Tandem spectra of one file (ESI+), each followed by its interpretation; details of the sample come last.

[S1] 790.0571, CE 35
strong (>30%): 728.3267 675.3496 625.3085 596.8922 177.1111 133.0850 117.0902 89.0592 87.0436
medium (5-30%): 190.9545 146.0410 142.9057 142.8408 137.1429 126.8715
No formula scored well. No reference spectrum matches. RT = 2.1 min

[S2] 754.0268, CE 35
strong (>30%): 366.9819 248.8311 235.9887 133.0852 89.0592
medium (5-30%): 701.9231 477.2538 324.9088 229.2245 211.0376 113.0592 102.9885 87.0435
No formula scored well. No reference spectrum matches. RT = 2.1 min

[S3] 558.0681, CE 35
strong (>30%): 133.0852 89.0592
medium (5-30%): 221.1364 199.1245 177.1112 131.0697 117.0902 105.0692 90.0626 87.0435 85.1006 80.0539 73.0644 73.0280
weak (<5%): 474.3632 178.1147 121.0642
No formula scored well. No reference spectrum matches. RT = 2.1 min

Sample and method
Source: Homo sapiens
Acquired on: Obitrap ID-X Tribrid
Study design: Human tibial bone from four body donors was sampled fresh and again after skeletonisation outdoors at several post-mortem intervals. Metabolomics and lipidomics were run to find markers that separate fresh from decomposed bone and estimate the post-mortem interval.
Run details: time: 2-10 days (fresh, pre-placement); clinical group: deceased body donor; decomposition stage: Fresh; material: tibial bone; method: HILIC, positive ESI, metabolomics
Title: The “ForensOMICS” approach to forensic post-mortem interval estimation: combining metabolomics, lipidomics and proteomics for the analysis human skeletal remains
